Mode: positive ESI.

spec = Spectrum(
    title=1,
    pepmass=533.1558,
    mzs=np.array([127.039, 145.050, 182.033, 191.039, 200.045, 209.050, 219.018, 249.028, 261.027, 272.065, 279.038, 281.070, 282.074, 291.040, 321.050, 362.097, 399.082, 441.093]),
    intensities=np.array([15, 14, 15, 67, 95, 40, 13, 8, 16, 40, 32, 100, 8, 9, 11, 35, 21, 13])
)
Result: Precursor loses C12H20O10 to 209.050. Fragments with one fitting formula: 145.050 C6H9O4+, 127.039 C6H7O3+. Formula: undetermined. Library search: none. RT 0.3 min.

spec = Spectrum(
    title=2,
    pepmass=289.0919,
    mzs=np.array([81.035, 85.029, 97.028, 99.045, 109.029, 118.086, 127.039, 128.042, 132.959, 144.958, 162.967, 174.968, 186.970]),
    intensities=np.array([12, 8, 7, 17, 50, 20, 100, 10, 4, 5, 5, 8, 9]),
    assignment=["", "C4H5O2+", "C5H5O2+ loss of C7H12O6", "C5H7O2+ loss of C7H10O6", "C6H5O2+ loss of C6H12O6", "", "C6H7O3+ loss of C6H10O5", "", "", "", "", "", ""]
)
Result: Composition C12H17O8+; not identified further. A better scan would help confirm this. RT 0.3 min.

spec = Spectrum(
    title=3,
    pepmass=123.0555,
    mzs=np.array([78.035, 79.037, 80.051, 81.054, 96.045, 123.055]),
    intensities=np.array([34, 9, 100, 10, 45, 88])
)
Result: Best ion formula, uncertain: C6H7N2O+. A better scan would help confirm this. RT 0.3 min.

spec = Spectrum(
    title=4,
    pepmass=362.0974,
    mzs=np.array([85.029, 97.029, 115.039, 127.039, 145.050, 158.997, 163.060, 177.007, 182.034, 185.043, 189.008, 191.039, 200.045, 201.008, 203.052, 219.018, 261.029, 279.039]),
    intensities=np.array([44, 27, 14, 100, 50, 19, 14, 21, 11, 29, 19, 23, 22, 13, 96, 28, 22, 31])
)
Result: Precursor loses C6H10O5 to 200.045, C6H12O6 to 182.034. Fragments with one fitting formula: 145.050 C6H9O4+, 127.039 C6H7O3+, 115.039 C5H7O3+, 97.029 C5H5O2+. Formula: undetermined. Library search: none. RT 0.4 min.

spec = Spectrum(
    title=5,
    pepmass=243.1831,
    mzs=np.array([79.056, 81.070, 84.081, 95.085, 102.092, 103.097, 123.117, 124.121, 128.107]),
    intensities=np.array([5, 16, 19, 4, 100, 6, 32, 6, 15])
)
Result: Fragments with one fitting formula: 128.107 C7H14NO+, 123.117 C9H15+, 102.092 C5H12NO+, 84.081 C5H10N+, 81.070 C6H9+. Often a marker: 84.081 (lysine or pipecolate immonium); isomers are possible. Formula: undetermined. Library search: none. RT 2.7 min.

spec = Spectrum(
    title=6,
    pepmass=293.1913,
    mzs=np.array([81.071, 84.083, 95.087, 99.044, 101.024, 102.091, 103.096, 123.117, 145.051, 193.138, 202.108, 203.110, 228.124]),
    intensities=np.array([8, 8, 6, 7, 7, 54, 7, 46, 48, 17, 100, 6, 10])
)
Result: Fragments with one fitting formula: 123.117 C9H15+, 102.091 C5H12NO+. Formula: undetermined. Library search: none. RT 2.9 min.

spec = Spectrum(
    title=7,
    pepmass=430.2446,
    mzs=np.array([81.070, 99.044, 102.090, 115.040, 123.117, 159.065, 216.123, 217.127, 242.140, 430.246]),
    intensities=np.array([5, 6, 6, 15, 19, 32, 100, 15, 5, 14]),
    assignment=["C6H9+", "C5H7O2+", "", "C5H7O3+", "C9H15+", "C7H11O4+", "C10H18NO4+", "", "", "C21H36NO8+ (precursor)"]
)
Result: Likely COC(=O)CCC(=O)OCCN1C(C)(C)CC(OC(=O)CCC(=O)OC)CC1(C)C (C21H35NO8, [M+H]+). RT 3.6 min.
Chance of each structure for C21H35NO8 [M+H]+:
- 0.78 COC(=O)CCC(=O)OCCN1C(C)(C)CC(OC(=O)CCC(=O)OC)CC1(C)C
- 0.22 none of these

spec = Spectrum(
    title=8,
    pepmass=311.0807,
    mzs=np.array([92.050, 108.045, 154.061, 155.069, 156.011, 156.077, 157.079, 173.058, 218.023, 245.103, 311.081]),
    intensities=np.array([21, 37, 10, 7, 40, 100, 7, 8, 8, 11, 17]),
    assignment=["C6H6N+", "C6H6NO+", "C6H8N3O2+ loss of C6H7NO2S", "", "C6H6NO2S+ loss of C6H9N3O2", "C6H10N3O2+ loss of C6H5NO2S", "", "", "C6H8N3O4S+ loss of C6H7N", "C12H13N4O2+ loss of H2O2S", "C12H15N4O4S+ (precursor)"]
)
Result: Likely Sulfadimethoxine, COc1cc(NS(=O)(=O)c2ccc(N)cc2)nc(OC)n1 (C12H14N4O4S, [M+H]+). RT 4.1 min.
Chance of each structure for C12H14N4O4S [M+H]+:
- 0.79 Sulfadimethoxine, COc1cc(NS(=O)(=O)c2ccc(N)cc2)nc(OC)n1
- 0.09 sulphamoprine, COc1cc(OC)nc(NS(=O)(=O)c2ccc(N)cc2)n1
- 0.05 Sulfadoxine, COc1ncnc(NS(=O)(=O)c2ccc(N)cc2)c1OC
- 0.07 none of these

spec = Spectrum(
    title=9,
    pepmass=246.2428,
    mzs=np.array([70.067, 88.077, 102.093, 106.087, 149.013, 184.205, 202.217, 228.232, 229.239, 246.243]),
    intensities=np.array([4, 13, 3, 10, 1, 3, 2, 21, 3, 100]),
    assignment=["", "", "", "", "", "", "C12H28NO+ loss of C2H4O", "C14H30NO+ loss of H2O", "", "C14H32NO2+ (precursor)"]
)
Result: Composition C14H32NO2+; not identified further. A better scan would help confirm this. RT 4.7 min.

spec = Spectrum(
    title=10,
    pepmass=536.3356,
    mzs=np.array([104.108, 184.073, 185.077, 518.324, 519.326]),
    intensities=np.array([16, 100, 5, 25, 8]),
    assignment=["C5H14NO+", "C5H15NO4P+", "", "C26H49NO7P+ loss of H2O", ""]
)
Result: Ion C26H51NO8P+, likely [M+H]+ of C26H50NO8P; structure open. RT 5.4 min.

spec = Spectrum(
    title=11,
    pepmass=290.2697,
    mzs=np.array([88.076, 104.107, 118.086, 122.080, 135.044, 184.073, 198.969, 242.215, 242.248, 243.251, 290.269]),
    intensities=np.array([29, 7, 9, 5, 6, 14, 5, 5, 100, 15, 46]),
    assignment=["C4H10NO+", "C5H14NO+ loss of C11H22O2", "C5H12NO2+ loss of C11H24O", "C4H12NO3+ loss of C12H24", "", "", "", "", "C15H32NO+ loss of CH4O2", "", "C16H36NO3+ (precursor)"]
)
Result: Best ion formula, uncertain: C16H36NO3+. RT 5.5 min.
Chance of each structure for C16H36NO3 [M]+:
- 0.43 dodecyl-hydroxy-bis(2-hydroxyethyl)azanium, CCCCCCCCCCCC[N+](O)(CCO)CCO
- 0.57 none of these

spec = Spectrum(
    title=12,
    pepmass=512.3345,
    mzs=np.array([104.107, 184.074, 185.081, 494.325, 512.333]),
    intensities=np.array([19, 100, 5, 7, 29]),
    assignment=["C5H14NO+", "C5H15NO4P+", "C9H13O4+", "C24H49NO7P+ loss of H2O", "C24H51NO8P+ (precursor)"]
)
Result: Tentatively the lipid LPC 16:0;O (C24H50NO8P, [M+H]+). RT 5.5 min.

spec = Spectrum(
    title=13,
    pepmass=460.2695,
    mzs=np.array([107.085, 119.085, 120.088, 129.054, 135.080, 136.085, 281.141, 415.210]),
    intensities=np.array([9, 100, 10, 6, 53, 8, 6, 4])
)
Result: Fragments with one fitting formula: 129.054 C6H9O3+, 119.085 C9H11+, 107.085 C8H11+. Formula: undetermined. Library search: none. RT 6.0 min.

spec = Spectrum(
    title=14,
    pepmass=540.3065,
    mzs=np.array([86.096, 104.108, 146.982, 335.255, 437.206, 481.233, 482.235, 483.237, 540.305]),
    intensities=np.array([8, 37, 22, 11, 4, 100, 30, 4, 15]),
    assignment=["C5H12N+", "C5H14NO+", "C2H5NaO4P+", "", "C21H35NaO6P+ loss of C5H13NO", "C23H39NaO7P+ loss of C3H9N", "", "", "C26H48NNaO7P+ (precursor)"]
)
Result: Ion C26H48NNaO7P+, likely [M+Na]+ of C26H48NO7P; structure open. RT 6.2 min.

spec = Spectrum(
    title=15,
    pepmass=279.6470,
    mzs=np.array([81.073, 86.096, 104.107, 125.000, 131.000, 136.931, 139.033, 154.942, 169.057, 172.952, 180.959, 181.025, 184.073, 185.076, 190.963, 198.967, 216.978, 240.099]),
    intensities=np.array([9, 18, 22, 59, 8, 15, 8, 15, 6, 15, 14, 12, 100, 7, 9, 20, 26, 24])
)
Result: Formula: undetermined. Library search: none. RT 6.4 min.

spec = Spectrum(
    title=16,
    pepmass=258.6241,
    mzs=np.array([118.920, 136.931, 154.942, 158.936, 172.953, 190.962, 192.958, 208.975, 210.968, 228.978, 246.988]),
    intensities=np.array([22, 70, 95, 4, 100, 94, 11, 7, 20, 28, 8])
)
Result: Reads as inorganic or metal-containing ion. RT 6.4 min.

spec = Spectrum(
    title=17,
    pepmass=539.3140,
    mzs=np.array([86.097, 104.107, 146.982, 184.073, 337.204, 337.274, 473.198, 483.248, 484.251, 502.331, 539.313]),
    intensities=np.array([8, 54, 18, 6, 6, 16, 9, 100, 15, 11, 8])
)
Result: Fragments with one fitting formula: 104.107 C5H14NO+, 86.097 C5H12N+. Often a marker: 104.107 (choline); isomers are possible. Formula: undetermined. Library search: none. RT 6.5 min.

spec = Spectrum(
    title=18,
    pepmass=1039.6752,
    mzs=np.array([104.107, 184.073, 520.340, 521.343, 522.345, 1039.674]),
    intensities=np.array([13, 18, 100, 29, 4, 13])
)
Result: Best ion formula, uncertain: C52H101N2O14P2+. Some main peaks are unassigned, so the spectrum may be mixed. RT 6.5 min.

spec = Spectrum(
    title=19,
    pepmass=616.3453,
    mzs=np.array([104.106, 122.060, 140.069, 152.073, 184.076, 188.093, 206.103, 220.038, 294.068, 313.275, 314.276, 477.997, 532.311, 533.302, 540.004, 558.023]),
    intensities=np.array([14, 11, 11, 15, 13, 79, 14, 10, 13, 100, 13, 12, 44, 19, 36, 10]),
    assignment=["", "C7H8NO+", "", "", "C12H10NO+", "C8H14NO4+", "C8H16NO5+", "C7H11NO5P+", "", "C19H37O3+", "", "", "", "", "", ""]
)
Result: Ion C27H55NO12P+, likely [M+H]+ of C27H54NO12P; structure open. RT 6.5 min.
Chance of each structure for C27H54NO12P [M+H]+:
- 0.41 CCCCCCCCCCCCCCCC(=O)OCC(O)COP(=O)(O)OCCNCC1(O)OCC(O)C(O)C1O
- 0.13 CCCCCCCCCCCCCCCC(=O)OC(CO)COP(=O)(O)OCCNCC1(O)OCC(O)C(O)C1O
- 0.46 none of these

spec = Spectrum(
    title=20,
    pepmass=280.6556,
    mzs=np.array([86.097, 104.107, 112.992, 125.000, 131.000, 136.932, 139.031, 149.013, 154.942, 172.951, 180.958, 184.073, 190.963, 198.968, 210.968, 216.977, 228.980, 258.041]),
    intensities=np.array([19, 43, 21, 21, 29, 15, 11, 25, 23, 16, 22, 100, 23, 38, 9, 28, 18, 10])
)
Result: Formula: undetermined. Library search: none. RT 6.8 min.

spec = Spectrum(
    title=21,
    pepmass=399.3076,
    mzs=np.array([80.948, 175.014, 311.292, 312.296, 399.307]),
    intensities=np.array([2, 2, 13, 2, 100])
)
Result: Best ion formula, uncertain: C21H44NaO5+. Another ion of the same compound would help confirm this. RT 7.8 min.

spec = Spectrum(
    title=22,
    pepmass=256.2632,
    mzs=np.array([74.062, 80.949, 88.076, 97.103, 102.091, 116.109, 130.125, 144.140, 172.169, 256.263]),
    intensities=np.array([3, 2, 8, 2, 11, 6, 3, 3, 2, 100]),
    assignment=["", "", "C4H10NO+ loss of C12H24", "", "C5H12NO+ loss of C11H22", "", "", "", "C10H22NO+ loss of C6H12", "C16H34NO+ (precursor)"]
)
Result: [M+H]+ of C16H33NO; a weak lead is Palmitamide, CCCCCCCCCCCCCCCC(N)=O or something close to it. Class: Fatty Acyls. A better scan would help confirm this. RT 8.0 min.
Chance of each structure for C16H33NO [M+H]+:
- 0.44 Palmitamide, CCCCCCCCCCCCCCCC(N)=O
- 0.04 N-methylpentadecanamide, CCCCCCCCCCCCCCC(=O)NC
- 0.52 none of these

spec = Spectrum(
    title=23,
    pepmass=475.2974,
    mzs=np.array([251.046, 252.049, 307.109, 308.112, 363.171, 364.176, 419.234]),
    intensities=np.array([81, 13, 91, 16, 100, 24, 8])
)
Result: Best ion formula, uncertain: C28H44O4P+. Another ion of the same compound would help confirm this. RT 8.1 min.

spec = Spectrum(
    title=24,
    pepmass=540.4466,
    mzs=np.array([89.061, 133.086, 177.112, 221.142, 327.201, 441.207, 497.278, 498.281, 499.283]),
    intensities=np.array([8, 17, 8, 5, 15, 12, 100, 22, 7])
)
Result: Best ion formula, uncertain: C28H62NO8+. Some main peaks are unassigned, so the spectrum may be mixed. RT 8.2 min.

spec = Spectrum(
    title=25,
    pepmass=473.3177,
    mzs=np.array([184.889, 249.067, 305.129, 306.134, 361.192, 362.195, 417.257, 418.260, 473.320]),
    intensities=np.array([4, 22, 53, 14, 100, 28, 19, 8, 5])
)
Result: Ion C29H46O3P+, likely [M+H]+ of C29H45O3P; structure open. RT 9.4 min.

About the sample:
Source given for the study: food metagenome
Instrument: maXis
Preparation in this study: Foods extracted in ethanol; C18 reversed-phase UHPLC on a Bruker maXis Impact, positive polarity LC-MS/MS.
Dose: 10x dilution
Material: food
Extract: ethanol
Method: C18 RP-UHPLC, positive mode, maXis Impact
Project: FOOD Project - Plate 1
Accession: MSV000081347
